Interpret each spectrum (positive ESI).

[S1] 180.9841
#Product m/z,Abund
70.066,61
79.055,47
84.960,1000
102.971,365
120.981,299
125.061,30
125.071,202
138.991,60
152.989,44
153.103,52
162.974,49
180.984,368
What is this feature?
Probably not a sample metabolite as such: calcium adduct ion, CaC3H9O4S+. Observed at 5.7 min.

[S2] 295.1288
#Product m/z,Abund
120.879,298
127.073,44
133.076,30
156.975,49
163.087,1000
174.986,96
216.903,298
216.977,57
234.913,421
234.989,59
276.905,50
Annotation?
Tentative composition C14H19N2O5+. Much of the strong signal is not assigned to this ion. Observed at 4.4 min.

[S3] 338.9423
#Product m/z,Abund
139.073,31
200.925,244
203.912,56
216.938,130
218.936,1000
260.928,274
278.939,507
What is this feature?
Reads as inorganic or metal-containing ion. Observed at 4.3 min.

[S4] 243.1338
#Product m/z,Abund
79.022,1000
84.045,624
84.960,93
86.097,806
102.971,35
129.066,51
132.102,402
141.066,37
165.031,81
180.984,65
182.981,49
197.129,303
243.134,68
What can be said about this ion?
The ion is C11H19N2O4+. Likely class: Carboxylic acids and derivatives. Observed at 4.0 min.

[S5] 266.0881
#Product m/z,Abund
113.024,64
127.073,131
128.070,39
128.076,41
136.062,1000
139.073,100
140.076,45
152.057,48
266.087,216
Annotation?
Likely formula C10H11N5O4 ([M+H]+, ion C10H12N5O4+). Observed at 4.3 min.
Structure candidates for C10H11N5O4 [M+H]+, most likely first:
- 5'-dehydroadenosine, Nc1ncnc2c1ncn2C1OC(C=O)C(O)C1O, p=24%
- Adenosine dialdehyde, Nc1ncnc2c1ncn2C(C=O)OC(C=O)CO, p=13%
- 5-(6-aminopurin-9-yl)-3-hydroxyoxolane-2-carboxylic acid, Nc1ncnc2c1ncn2C1CC(O)C(C(=O)O)O1, p=5%
- not listed, p=58%

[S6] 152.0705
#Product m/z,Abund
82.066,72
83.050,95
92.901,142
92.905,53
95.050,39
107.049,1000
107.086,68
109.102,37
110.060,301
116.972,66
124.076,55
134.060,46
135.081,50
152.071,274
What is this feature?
[M+H]+ of C8H9NO2; best candidate, uncertain: 4-Hydroxyphenylacetamide, NC(=O)Cc1ccc(O)cc1. Observed at 6.0 min.
Structure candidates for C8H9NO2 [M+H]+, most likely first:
- 4-Hydroxyphenylacetamide, NC(=O)Cc1ccc(O)cc1, p=62%
- Acetaminophen, CC(=O)Nc1ccc(O)cc1, p=8%
- not listed, p=30%

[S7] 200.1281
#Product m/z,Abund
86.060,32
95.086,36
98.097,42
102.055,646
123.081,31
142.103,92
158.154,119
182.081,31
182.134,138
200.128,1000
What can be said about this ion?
Tentative composition C10H18NO3+. Observed at 4.5 min.

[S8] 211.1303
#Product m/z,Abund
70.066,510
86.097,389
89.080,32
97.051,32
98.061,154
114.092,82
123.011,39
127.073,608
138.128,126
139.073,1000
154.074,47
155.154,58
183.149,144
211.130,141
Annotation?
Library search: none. Formula: undetermined. Small ions: 138.128 C9H16N+. Observed at 4.5 min.

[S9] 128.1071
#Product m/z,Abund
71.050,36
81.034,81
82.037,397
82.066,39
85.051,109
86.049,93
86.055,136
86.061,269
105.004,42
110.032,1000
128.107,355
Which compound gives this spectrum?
Tentative composition C7H14NO+. Observed at 5.3 min.

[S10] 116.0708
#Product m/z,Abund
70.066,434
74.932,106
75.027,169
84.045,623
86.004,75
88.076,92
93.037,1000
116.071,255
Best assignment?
Likely formula C5H9NO2 ([M+H]+, ion C5H10NO2+). Observed at 4.3 min.

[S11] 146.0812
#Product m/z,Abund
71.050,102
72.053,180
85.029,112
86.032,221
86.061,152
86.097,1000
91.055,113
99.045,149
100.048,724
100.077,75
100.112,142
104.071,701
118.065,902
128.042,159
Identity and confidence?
Likely formula C6H11NO3 ([M+H]+, ion C6H12NO3+). Observed at 4.8 min.

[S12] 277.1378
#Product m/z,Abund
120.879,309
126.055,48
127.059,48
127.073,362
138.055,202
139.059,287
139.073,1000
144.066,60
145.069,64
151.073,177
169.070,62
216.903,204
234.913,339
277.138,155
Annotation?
The ion at 139.073 would be the monomer if this is a proton-bound dimer. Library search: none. Formula: undetermined. Small ions: 144.066 C6H10NO3+. Observed at 5.7 min.

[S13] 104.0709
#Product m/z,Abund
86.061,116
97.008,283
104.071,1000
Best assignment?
The ion is C4H10NO2+. A better scan would help confirm this. Observed at 4.9 min.

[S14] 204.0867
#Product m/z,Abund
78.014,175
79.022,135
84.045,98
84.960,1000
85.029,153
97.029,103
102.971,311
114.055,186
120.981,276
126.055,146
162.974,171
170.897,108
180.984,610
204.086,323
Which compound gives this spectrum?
The ion is C8H14NO5+. Much of the strong signal is not assigned to this ion. Observed at 6.1 min.

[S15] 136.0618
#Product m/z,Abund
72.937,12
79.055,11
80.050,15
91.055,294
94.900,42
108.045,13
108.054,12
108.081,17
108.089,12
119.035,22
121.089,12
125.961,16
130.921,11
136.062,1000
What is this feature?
The ion is C5H6N5+. Observed at 4.2 min.

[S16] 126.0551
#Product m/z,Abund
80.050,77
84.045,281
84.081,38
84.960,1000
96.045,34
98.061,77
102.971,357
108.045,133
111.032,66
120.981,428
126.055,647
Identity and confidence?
Likely formula C6H7NO2 ([M+H]+, ion C6H8NO2+). Much of the strong signal is not assigned to this ion. Observed at 5.3 min.

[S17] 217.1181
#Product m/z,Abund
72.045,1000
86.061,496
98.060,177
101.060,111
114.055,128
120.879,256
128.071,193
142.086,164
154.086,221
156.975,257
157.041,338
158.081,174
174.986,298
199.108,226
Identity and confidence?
Likely formula C9H16N2O4 ([M+H]+, ion C9H17N2O4+). A better scan would help confirm this. Observed at 5.2 min.

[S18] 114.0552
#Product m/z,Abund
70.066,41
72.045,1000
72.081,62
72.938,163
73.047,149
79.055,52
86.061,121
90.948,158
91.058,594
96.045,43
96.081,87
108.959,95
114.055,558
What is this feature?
Likely formula C5H7NO2 ([M+H]+, ion C5H8NO2+). Observed at 4.6 min.

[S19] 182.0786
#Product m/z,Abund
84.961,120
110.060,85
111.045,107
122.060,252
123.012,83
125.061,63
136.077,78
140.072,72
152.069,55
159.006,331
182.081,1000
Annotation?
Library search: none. Formula: undetermined. Mass differences fit CH2O to 152.069. Small ions: 110.060 C6H8NO+. Observed at 6.0 min.

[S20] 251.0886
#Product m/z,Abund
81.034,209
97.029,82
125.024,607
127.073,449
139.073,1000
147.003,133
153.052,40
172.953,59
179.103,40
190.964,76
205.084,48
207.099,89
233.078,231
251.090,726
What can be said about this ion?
Tentative composition C9H11N6O3+. Observed at 5.1 min.

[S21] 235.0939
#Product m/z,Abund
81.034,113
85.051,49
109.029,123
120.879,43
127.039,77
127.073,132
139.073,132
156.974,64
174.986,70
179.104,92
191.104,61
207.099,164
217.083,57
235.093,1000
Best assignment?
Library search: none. Formula: undetermined. Mass differences fit CO to 207.099, CO2 to 191.104. Small ions: 127.039 C6H7O3+, 109.029 C6H5O2+, 81.034 C5H5O+. Observed at 5.0 min.

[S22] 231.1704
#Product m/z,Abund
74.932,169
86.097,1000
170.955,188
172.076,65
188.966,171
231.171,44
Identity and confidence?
Tentative composition C11H23N2O3+. The call may need more than this one scan. Observed at 4.4 min.

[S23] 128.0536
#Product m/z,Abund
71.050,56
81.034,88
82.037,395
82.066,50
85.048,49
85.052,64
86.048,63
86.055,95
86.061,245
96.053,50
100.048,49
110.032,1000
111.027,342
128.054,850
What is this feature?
The ion is C5H7N2O2+. What was isolated is the M+1 isotope of that ion. Observed at 5.9 min.

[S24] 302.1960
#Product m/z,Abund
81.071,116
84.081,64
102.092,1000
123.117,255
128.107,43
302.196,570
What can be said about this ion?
Fragments: 123.117 C9H15+, 102.092 C5H12NO+, 81.071 C6H9+. [M+H]+ of C15H27NO5; best candidate, uncertain: CC1(C)CC(OC(=O)CCC(=O)O)CC(C)(C)N1CCO. Observed at 5.8 min.
Structure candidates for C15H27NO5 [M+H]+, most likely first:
- CC1(C)CC(OC(=O)CCC(=O)O)CC(C)(C)N1CCO, p=65%
- CC1(C)CC(O)CC(C)(C)N1CCOC(=O)CCC(=O)O, p=5%
- CCON1C(C)(C)CC(OC(=O)CCC(=O)O)CC1(C)C, p=4%
- CC(O)N1C(C)(C)CC(OC(=O)CCC(=O)O)CC1(C)C, p=3%
- not listed, p=23%

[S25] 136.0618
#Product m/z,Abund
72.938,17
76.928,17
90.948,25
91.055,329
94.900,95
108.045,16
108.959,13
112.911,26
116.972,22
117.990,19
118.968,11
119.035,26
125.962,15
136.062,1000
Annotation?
The ion is C5H6N5+. Observed at 5.3 min.

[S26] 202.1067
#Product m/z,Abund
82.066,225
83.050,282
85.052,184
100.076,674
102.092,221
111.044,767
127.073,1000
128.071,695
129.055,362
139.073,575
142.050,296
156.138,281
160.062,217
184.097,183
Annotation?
Likely formula C9H15NO4 ([M+H]+, ion C9H16NO4+). Observed at 5.0 min.

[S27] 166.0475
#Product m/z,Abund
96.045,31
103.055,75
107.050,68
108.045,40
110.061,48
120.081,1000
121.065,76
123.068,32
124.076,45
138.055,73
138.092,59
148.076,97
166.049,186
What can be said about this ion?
Tentative composition C8H8NO3+. Observed at 4.2 min.

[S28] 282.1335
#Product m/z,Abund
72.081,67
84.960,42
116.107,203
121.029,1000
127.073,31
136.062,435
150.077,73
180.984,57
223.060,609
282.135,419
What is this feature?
Fragment formulas: 223.060 C11H11O5+, 121.029 C7H5O2+, 116.107 C6H14NO+, 72.081 C4H10N+. Likely formula C14H19NO5 ([M+H]+, ion C14H20NO5+). Observed at 4.9 min.
Structure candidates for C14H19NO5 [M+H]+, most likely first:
- C[N+](C)(C)CC(CC(=O)[O-])OC(=O)c1ccc(O)cc1 (in silico), p=11%
- not listed, p=89%

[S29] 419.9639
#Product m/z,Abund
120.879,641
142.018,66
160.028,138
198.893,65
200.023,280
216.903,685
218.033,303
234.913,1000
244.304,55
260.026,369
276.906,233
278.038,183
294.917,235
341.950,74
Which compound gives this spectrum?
Reads as inorganic or metal-containing ion. Observed at 4.2 min.

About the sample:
Listed for the study as a whole: Fungi, Bacteria, Eukaryota
Preparation in this study: Sediment extracts analysed by UHPLC coupled to Q Exactive Orbitrap mass spectrometer.
Material: ocean sediment
Method: UHPLC Q Exactive Orbitrap
Title: Ocean Sediments
